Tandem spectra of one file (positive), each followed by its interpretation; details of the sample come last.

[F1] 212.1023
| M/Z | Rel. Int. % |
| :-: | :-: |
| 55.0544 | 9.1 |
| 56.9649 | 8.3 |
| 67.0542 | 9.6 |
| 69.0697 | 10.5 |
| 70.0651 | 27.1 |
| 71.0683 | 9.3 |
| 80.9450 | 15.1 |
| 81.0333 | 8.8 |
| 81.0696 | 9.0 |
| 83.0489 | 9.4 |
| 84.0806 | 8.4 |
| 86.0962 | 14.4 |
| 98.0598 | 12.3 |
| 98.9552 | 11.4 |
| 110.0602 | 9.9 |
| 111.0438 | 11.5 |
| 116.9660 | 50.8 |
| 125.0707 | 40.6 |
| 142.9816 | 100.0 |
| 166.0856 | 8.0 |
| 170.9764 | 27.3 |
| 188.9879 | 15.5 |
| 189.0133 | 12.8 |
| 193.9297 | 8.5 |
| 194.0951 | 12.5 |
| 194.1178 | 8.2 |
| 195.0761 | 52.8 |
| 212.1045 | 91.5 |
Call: Losses from the precursor: NH3 to 195.0761. Low-mass fragments fit 125.0707 C6H9N2O+, 111.0438 C6H7O2+, 110.0602 C6H8NO+, 98.0598 C5H8NO+, 86.0962 C5H12N+, 84.0806 C5H10N+, 83.0489 C5H7O+, 81.0696 C6H9+, 81.0333 C5H5O+, 70.0651 C4H8N+, 69.0697 C5H9+, 67.0542 C5H7+, 55.0544 C4H7+. No confident formula. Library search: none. Retention time: 47 s.

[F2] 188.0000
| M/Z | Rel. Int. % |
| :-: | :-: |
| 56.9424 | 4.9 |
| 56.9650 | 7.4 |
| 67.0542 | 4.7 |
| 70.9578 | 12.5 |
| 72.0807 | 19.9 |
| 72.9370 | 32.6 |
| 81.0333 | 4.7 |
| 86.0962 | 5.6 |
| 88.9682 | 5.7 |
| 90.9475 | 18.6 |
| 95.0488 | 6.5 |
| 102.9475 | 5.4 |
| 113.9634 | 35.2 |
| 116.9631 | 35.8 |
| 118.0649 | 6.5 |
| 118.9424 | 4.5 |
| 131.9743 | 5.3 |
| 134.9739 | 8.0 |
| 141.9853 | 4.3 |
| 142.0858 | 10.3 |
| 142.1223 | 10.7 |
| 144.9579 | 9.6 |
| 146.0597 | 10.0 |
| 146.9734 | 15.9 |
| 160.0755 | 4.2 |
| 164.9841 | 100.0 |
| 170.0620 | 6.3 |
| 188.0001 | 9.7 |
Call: Likely inorganic or metal-containing ion. Retention time: 54 s.

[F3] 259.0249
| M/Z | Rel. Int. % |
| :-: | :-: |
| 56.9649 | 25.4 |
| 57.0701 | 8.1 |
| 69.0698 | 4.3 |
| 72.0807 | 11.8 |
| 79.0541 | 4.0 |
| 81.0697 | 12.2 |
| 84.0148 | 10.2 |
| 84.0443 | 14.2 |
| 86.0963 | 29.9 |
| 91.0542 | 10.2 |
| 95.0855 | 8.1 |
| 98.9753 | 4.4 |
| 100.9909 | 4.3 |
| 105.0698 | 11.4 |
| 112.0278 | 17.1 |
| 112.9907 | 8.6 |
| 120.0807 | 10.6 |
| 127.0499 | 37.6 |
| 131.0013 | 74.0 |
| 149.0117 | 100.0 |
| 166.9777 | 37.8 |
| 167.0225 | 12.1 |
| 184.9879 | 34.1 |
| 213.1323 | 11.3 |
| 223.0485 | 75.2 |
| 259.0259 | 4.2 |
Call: Likely metal adduct ion. Retention time: 67 s.

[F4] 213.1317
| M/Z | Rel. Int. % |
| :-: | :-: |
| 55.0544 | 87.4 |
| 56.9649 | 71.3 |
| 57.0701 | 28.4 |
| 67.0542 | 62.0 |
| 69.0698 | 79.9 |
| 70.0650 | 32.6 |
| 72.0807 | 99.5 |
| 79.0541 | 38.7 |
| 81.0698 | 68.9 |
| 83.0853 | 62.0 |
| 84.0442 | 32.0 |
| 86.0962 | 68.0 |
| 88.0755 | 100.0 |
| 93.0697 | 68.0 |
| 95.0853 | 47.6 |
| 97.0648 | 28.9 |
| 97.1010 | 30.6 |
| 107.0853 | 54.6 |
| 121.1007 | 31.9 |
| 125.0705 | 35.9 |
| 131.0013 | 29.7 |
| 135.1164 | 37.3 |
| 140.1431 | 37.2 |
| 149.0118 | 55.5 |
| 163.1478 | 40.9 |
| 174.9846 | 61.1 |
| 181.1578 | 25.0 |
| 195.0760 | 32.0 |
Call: Low-mass fragments fit 163.1478 C12H19+, 135.1164 C10H15+, 121.1007 C9H13+, 107.0853 C8H11+, 97.1010 C7H13+, 97.0648 C6H9O+, 95.0853 C7H11+, 93.0697 C7H9+, 88.0755 C4H10NO+, 86.0962 C5H12N+, 83.0853 C6H11+, 81.0698 C6H9+, 79.0541 C6H7+, 72.0807 C4H10N+, 70.0650 C4H8N+, 69.0698 C5H9+, 67.0542 C5H7+, 57.0701 C4H9+, 55.0544 C4H7+. No confident formula. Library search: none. Retention time: 73 s.

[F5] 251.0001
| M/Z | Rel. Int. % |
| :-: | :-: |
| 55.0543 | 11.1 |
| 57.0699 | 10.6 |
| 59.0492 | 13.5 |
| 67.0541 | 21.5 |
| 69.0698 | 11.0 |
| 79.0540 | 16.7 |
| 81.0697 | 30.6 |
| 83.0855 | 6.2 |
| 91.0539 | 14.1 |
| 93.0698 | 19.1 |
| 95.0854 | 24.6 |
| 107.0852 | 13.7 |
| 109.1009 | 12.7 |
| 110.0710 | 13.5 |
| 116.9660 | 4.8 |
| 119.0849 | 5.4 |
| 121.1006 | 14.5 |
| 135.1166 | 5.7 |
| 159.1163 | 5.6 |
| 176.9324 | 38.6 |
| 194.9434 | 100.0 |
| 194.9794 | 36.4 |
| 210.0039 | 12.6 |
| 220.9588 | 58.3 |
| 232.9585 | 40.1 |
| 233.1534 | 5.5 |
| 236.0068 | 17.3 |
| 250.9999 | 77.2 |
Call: No confident formula. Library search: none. Retention time: 108 s.

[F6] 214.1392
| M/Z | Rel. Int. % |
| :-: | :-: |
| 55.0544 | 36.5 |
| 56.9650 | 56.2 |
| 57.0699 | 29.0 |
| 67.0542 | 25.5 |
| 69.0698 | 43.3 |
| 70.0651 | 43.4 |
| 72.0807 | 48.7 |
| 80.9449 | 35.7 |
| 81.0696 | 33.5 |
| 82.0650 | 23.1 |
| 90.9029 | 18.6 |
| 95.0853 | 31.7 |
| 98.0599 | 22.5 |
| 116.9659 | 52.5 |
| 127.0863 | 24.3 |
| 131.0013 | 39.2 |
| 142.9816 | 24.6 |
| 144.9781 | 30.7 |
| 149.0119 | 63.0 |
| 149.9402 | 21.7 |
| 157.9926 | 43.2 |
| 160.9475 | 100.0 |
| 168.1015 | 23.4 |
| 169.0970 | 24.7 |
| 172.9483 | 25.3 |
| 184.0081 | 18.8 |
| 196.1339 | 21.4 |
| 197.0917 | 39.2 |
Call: Low-mass fragments fit 82.0650 C5H8N+, 72.0807 C4H10N+, 70.0651 C4H8N+, 69.0698 C5H9+, 67.0542 C5H7+, 57.0699 C4H9+, 55.0544 C4H7+. No confident formula. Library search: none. Retention time: 118 s.

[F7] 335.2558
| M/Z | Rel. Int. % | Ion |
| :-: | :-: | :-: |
| 67.0542 | 11.1 | C5H7+ |
| 69.0697 | 7.1 | C5H9+ |
| 79.0540 | 5.4 | C6H7+ |
| 81.0695 | 22.7 | C6H9+ |
| 93.0696 | 11.0 | C7H9+ |
| 95.0852 | 11.9 | C7H11+ |
| 105.0697 | 7.3 | C8H9+ |
| 107.0856 | 7.3 | C8H11+ |
| 111.1034 | 4.9 |  |
| 116.0112 | 5.3 |  |
| 119.0858 | 7.0 | C9H11+ |
| 135.1164 | 6.5 | C10H15+ |
| 145.1005 | 6.3 | C11H13+ |
| 157.1013 | 5.5 |  |
| 322.0242 | 6.0 |  |
| 335.2545 | 100.0 | C19H36NaO3+ precursor |
Call: Tentative composition C19H36NaO3+. Another ion of the same compound would help confirm this. Retention time: 126 s.

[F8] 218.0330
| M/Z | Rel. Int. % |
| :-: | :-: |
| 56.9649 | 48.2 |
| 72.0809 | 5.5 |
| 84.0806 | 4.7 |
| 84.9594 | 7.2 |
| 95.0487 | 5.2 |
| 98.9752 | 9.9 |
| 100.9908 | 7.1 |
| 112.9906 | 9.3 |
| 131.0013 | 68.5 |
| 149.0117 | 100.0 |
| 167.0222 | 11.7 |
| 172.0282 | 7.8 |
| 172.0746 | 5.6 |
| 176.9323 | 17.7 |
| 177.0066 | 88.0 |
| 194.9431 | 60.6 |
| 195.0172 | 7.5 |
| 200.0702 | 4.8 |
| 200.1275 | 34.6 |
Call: No confident formula. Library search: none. Retention time: 131 s.

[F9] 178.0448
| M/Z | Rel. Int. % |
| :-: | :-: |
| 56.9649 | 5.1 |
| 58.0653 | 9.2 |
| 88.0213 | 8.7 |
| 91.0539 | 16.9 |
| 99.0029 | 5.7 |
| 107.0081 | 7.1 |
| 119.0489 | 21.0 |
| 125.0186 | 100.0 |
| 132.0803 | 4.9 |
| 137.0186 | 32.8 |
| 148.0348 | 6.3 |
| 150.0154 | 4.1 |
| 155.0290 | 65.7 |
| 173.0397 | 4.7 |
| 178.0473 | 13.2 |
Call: Low-mass fragments fit 91.0539 C7H7+. No confident formula. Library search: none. Retention time: 134 s.

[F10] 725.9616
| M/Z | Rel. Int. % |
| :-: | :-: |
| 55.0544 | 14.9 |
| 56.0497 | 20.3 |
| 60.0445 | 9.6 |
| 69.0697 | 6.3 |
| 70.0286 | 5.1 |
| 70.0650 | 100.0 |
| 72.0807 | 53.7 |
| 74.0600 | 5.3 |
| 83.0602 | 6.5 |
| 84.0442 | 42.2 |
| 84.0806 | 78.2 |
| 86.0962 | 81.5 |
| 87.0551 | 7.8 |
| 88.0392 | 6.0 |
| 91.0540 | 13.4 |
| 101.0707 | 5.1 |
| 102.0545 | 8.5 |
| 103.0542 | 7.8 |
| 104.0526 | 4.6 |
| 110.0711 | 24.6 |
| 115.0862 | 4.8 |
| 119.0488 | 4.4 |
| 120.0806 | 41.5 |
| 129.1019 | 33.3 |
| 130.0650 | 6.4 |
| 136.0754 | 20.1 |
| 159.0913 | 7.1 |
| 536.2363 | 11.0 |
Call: Low-mass fragments fit 159.0913 C10H11N2+, 136.0754 C8H10NO+, 130.0650 C9H8N+, 129.1019 C6H13N2O+, 120.0806 C8H10N+, 110.0711 C5H8N3+, 103.0542 C8H7+, 102.0545 C4H8NO2+, 101.0707 C4H9N2O+, 91.0540 C7H7+, 88.0392 C3H6NO2+, 87.0551 C3H7N2O+, 86.0962 C5H12N+, 84.0806 C5H10N+, 84.0442 C4H6NO+, 83.0602 C4H7N2+, 74.0600 C3H8NO+, 72.0807 C4H10N+, 70.0650 C4H8N+, 70.0286 C3H4NO+, 69.0697 C5H9+, 60.0445 C2H6NO+, 56.0497 C3H6N+, 55.0544 C4H7+. No confident formula. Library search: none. Retention time: 150 s.

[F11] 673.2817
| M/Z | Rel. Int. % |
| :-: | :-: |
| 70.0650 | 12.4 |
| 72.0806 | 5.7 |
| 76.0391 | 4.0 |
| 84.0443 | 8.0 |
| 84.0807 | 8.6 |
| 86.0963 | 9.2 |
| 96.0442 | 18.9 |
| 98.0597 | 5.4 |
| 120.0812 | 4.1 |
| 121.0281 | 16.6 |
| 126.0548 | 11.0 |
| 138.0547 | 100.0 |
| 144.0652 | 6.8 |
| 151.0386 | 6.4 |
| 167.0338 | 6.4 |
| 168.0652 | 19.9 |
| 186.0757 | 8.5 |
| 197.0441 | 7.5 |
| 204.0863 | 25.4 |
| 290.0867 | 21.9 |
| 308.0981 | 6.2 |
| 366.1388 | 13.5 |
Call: Low-mass fragments fit 168.0652 C8H10NO3+, 144.0652 C6H10NO3+, 138.0547 C7H8NO2+, 126.0548 C6H8NO2+, 98.0597 C5H8NO+, 96.0442 C5H6NO+, 86.0963 C5H12N+, 84.0807 C5H10N+, 84.0443 C4H6NO+, 72.0806 C4H10N+, 70.0650 C4H8N+. No confident formula. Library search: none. Retention time: 153 s.

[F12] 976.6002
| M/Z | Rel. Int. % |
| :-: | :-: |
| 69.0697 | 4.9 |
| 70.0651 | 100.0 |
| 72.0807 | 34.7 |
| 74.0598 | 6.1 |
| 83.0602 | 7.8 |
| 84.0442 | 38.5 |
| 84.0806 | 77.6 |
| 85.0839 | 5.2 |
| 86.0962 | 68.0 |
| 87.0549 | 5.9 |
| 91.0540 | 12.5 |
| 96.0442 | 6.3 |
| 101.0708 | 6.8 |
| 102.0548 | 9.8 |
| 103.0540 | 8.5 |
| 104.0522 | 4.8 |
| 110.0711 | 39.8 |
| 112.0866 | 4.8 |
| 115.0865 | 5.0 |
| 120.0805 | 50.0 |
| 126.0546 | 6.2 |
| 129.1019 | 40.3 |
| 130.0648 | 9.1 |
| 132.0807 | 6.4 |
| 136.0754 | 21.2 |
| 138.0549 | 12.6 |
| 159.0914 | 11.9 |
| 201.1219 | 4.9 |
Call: Low-mass fragments fit 159.0914 C10H11N2+, 138.0549 C7H8NO2+, 136.0754 C8H10NO+, 132.0807 C9H10N+, 130.0648 C9H8N+, 129.1019 C6H13N2O+, 126.0546 C6H8NO2+, 120.0805 C8H10N+, 110.0711 C5H8N3+, 103.0540 C8H7+, 102.0548 C4H8NO2+, 101.0708 C4H9N2O+, 96.0442 C5H6NO+, 91.0540 C7H7+, 87.0549 C3H7N2O+, 86.0962 C5H12N+, 84.0806 C5H10N+, 84.0442 C4H6NO+, 83.0602 C4H7N2+, 74.0598 C3H8NO+, 72.0807 C4H10N+, 70.0651 C4H8N+. No confident formula. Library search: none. Retention time: 156 s.

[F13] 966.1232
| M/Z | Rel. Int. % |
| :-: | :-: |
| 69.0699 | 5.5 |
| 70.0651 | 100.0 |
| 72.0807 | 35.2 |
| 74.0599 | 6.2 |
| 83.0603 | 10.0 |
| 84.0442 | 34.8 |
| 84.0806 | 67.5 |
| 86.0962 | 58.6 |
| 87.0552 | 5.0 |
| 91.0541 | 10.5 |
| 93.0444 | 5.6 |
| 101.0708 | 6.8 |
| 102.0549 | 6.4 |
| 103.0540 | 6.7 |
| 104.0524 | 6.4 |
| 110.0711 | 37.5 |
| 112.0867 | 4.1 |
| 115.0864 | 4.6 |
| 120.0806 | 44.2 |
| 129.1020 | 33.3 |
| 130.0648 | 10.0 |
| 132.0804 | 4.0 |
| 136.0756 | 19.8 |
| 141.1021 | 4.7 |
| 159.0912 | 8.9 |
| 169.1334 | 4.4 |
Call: Low-mass fragments fit 159.0912 C10H11N2+, 136.0756 C8H10NO+, 130.0648 C9H8N+, 129.1020 C6H13N2O+, 120.0806 C8H10N+, 110.0711 C5H8N3+, 103.0540 C8H7+, 102.0549 C4H8NO2+, 101.0708 C4H9N2O+, 93.0444 C5H5N2+, 91.0541 C7H7+, 86.0962 C5H12N+, 84.0806 C5H10N+, 84.0442 C4H6NO+, 83.0603 C4H7N2+, 74.0599 C3H8NO+, 72.0807 C4H10N+, 70.0651 C4H8N+, 69.0699 C5H9+. No confident formula. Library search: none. Retention time: 159 s.

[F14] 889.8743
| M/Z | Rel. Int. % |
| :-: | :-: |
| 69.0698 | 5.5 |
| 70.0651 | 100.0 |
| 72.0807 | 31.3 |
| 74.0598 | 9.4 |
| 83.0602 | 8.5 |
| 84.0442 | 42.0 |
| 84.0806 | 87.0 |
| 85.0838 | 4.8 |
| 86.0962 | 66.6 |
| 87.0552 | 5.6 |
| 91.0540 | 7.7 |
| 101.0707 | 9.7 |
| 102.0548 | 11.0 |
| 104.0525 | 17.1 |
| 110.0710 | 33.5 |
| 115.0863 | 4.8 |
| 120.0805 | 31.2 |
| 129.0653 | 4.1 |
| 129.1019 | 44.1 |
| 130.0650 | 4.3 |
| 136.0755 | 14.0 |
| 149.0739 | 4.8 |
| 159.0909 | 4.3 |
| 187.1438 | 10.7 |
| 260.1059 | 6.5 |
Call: Low-mass fragments fit 136.0755 C8H10NO+, 129.1019 C6H13N2O+, 120.0805 C8H10N+, 110.0710 C5H8N3+, 102.0548 C4H8NO2+, 101.0707 C4H9N2O+, 91.0540 C7H7+, 87.0552 C3H7N2O+, 86.0962 C5H12N+, 84.0806 C5H10N+, 84.0442 C4H6NO+, 83.0602 C4H7N2+, 74.0598 C3H8NO+, 72.0807 C4H10N+, 70.0651 C4H8N+, 69.0698 C5H9+. No confident formula. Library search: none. Retention time: 159 s.

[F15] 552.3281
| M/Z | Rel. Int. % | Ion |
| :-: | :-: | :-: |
| 55.0545 | 22.6 | C4H7+ |
| 57.0335 | 6.2 | C3H5O+ |
| 57.0701 | 14.0 | C4H9+ |
| 60.0445 | 16.2 | C2H6NO+ |
| 60.0808 | 6.7 | C3H10N+ |
| 67.0542 | 19.2 | C5H7+ |
| 69.0698 | 21.8 | C5H9+ |
| 71.0854 | 9.2 | C5H11+ |
| 81.0698 | 22.8 | C6H9+ |
| 83.0853 | 17.3 | C6H11+ |
| 86.0962 | 24.8 | C5H12N+ |
| 88.0391 | 82.3 | C3H6NO2+ |
| 95.0853 | 22.4 | C7H11+ |
| 97.1010 | 12.2 | C7H13+ |
| 98.9840 | 47.8 | H4O4P+ |
| 104.1068 | 35.0 | C5H14NO+ |
| 106.0496 | 36.5 | C3H8NO3+ |
| 109.1011 | 9.1 | C8H13+ |
| 124.9996 | 11.1 | C2H6O4P+ |
| 135.1165 | 6.8 | C10H15+ |
| 155.0101 | 33.5 | C3H8O5P+ |
| 173.0208 | 7.3 | C3H10O6P+ |
| 184.0730 | 41.3 | C5H15NO4P+ |
| 293.2832 | 18.9 | C20H37O+ |
| 367.3196 | 100.0 | C23H43O3+ |
| 380.3134 | 11.4 |  |
| 411.3821 | 9.4 |  |
| 447.2848 | 9.7 | C23H44O6P+ |
Call: Tentatively the lipid LPS 20:1 (C26H50NO9P, [M+H]+). Retention time: 186 s.

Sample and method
Mass spectrometer: Q Exactive
This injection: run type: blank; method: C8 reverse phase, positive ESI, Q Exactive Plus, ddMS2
Study: Mice GIMap Stomach Positive
